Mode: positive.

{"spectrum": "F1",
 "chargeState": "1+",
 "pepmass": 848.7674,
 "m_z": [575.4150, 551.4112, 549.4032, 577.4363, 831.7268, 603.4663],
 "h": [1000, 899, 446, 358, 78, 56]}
Ion formula C53H102NO6+; adduct and structure open. A better scan would help confirm this. Some main peaks are unassigned, so the spectrum may be mixed. Retention 27.9 min.

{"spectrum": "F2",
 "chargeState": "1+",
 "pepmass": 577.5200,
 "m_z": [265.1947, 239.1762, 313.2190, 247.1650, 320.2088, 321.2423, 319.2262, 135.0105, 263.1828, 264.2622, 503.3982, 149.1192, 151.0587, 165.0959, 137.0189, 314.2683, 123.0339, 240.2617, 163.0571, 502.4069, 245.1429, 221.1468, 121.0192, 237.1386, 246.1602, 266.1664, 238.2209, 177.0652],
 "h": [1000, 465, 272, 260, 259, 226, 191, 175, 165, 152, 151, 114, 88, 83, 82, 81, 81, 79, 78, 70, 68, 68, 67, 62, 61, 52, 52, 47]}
Ion formula C37H69O4+; adduct and structure open. A better scan would help confirm this. Retention 27.7 min.

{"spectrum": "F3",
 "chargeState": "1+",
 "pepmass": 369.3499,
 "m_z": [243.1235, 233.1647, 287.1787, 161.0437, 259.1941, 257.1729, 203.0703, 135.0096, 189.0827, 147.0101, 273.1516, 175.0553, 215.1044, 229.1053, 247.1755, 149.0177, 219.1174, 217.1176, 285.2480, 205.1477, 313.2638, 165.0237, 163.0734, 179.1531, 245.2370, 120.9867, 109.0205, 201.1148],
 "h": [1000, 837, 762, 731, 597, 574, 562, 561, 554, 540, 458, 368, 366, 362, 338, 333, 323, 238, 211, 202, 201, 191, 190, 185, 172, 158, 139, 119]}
Ion formula C27H45+; adduct and structure open. A better scan would help confirm this. Some main peaks are unassigned, so the spectrum may be mixed. Retention 27.9 min.

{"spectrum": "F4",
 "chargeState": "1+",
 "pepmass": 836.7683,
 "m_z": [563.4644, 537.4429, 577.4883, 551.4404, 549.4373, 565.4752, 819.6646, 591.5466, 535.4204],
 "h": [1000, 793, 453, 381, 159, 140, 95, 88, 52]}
Best ion formula, uncertain: C52H102NO6+. A better scan would help confirm this. Some main peaks are unassigned, so the spectrum may be mixed. Retention 28.0 min.

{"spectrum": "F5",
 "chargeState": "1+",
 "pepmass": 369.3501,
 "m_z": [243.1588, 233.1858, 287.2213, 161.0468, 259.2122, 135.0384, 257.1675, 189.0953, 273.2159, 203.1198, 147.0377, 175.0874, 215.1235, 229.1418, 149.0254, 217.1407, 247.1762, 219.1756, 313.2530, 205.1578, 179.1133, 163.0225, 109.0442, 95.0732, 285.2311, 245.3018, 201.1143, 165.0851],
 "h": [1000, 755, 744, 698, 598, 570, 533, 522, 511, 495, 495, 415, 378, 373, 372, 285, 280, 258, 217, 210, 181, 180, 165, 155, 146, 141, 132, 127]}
Ion formula C27H45+; adduct and structure open. A better scan would help confirm this. Some main peaks are unassigned, so the spectrum may be mixed. Retention 27.8 min.

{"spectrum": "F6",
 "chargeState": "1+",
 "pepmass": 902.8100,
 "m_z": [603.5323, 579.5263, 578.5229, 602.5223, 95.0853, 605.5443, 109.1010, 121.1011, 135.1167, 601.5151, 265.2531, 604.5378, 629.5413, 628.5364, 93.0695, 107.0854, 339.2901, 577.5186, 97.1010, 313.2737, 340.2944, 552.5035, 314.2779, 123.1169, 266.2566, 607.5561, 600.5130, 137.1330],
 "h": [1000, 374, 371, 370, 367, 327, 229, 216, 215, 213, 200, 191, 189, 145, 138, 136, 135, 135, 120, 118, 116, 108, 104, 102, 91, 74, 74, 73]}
Small ions: 135.1167 C10H15+, 123.1169 C9H15+, 121.1011 C9H13+, 109.1010 C8H13+, 107.0854 C8H11+, 97.1010 C7H13+, 95.0853 C7H11+, 93.0695 C7H9+. Formula: undetermined. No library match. Retention 27.9 min.

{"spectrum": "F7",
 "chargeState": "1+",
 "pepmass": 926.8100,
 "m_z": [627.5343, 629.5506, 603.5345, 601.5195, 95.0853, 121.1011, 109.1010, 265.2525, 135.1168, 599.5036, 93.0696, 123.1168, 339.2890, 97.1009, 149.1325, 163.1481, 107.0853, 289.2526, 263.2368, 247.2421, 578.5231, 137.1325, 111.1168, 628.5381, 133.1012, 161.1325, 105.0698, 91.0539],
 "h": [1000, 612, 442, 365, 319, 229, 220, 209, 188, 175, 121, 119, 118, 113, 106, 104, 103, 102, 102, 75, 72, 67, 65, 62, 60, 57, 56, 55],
 "assignment": ["C41H71O4+", "C41H73O4+", "C39H71O4+", "C39H69O4+", "C7H11+", "C9H13+", "C8H13+", "C18H33O+", "C10H15+", "C39H67O4+", "C7H9+", "C9H15+", "C21H39O3+", "C7H13+", "C11H17+", "C12H19+", "C8H11+", "C20H33O+", "C18H31O+", "C18H31+", "", "C10H17+", "C8H15+", "", "C10H13+", "C12H17+", "C8H9+", "C7H7+"]}
Best ion formula, uncertain: C59H108NO6+. Retention 27.7 min.

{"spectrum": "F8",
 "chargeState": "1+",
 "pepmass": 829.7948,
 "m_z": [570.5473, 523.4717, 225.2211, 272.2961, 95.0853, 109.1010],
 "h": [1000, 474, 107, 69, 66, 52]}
Small ions: 109.1010 C8H13+, 95.0853 C7H11+. Formula: undetermined. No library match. Retention 27.7 min.

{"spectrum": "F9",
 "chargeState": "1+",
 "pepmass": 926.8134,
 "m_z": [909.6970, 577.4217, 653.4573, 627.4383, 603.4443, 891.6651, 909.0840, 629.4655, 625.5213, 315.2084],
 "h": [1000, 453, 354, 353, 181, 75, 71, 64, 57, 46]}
Best ion formula, uncertain: C59H108NO6+. Some main peaks are unassigned, so the spectrum may be mixed. Retention 27.8 min.

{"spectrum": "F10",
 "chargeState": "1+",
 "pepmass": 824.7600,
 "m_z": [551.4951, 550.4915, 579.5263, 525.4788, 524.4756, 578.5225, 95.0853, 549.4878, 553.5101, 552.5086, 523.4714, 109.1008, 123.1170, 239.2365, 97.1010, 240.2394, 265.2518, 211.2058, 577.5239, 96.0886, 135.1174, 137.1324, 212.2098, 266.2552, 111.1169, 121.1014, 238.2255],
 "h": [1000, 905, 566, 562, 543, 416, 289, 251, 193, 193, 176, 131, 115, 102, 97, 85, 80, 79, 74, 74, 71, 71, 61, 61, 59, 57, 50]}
Best ion formula, uncertain: C51H100NO6+. What was isolated is the M+2 isotope of that ion. Retention 27.6 min.

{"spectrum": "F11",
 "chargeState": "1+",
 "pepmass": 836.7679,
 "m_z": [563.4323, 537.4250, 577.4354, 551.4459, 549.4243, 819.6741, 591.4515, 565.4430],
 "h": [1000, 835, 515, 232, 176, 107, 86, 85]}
Ion formula C52H102NO6+; adduct and structure open. A better scan would help confirm this. Some main peaks are unassigned, so the spectrum may be mixed. Retention 27.8 min.

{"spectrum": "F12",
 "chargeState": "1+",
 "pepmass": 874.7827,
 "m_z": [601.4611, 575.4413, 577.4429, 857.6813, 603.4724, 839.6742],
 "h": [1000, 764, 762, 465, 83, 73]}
Ion formula C55H104NO6+; adduct and structure open. A better scan would help confirm this. Some main peaks are unassigned, so the spectrum may be mixed. Retention 27.7 min.

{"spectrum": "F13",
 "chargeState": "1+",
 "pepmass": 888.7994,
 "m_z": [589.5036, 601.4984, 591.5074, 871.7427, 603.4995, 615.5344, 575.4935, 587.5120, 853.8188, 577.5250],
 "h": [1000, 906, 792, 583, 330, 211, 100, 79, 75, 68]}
Ion formula C56H106NO6+; adduct and structure open. Some main peaks are unassigned, so the spectrum may be mixed. Retention 28.0 min.

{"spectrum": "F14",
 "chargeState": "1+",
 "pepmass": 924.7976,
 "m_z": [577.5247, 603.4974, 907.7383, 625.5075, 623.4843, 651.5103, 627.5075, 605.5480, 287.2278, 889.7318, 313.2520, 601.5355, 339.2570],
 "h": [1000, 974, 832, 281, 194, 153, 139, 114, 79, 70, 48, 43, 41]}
Ion formula C59H106NO6+; adduct and structure open. Retention 27.6 min.

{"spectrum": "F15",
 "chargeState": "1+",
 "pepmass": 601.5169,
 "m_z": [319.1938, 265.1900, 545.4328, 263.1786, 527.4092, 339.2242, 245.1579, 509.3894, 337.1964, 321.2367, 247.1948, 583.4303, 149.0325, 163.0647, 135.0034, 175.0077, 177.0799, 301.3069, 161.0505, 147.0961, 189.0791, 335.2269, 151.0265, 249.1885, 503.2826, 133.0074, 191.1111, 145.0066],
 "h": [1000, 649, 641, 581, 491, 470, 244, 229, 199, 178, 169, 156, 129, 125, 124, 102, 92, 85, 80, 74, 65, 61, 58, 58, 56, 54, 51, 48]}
Best ion formula, uncertain: C39H69O4+. A better scan would help confirm this. Some main peaks are unassigned, so the spectrum may be mixed. Retention 27.7 min.

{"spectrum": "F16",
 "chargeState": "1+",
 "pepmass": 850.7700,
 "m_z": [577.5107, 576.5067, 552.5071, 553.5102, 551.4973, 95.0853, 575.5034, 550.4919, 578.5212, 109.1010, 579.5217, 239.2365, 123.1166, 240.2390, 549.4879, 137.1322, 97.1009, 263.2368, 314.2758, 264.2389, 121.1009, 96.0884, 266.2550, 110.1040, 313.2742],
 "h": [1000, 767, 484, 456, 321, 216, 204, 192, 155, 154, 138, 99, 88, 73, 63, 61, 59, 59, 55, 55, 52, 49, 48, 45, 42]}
Small ions: 137.1322 C10H17+, 123.1166 C9H15+, 121.1009 C9H13+, 109.1010 C8H13+, 97.1009 C7H13+, 95.0853 C7H11+. Formula: undetermined. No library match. Retention 27.8 min.

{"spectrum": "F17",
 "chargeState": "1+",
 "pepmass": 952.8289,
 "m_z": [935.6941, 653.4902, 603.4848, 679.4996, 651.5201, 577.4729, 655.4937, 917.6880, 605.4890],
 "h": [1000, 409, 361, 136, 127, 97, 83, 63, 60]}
Ion formula C61H110NO6+; adduct and structure open. A better scan would help confirm this. Some main peaks are unassigned, so the spectrum may be mixed. Retention 27.9 min.

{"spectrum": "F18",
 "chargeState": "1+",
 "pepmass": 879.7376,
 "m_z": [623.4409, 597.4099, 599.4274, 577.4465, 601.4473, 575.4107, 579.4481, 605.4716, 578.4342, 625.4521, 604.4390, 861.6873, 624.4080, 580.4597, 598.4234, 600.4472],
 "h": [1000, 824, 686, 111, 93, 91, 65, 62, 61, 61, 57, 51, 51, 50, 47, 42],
 "assignment": ["", "C35H58NaO6+", "C35H60NaO6+", "C35H61O6+", "", "", "", "", "", "", "", "", "", "", "", ""]}
Ion formula C55H100NaO6+; adduct and structure open. Class: Glycerolipids. A better scan would help confirm this. Retention 27.7 min.

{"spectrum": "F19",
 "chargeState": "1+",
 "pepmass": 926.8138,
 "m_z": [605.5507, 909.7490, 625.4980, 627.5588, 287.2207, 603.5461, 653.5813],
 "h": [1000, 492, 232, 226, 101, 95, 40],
 "assignment": ["C39H73O4+", "", "", "C41H73NO3+•", "C16H31O4+", "", ""]}
Best ion formula, uncertain: C59H108NO6+. Class: Glycerolipids. Retention 28.0 min.

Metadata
Mass spectrometer: LTQ Velos ETD
Run type: pooled QC
Method: LC-MS/MS lipidomics, positive mode
Title: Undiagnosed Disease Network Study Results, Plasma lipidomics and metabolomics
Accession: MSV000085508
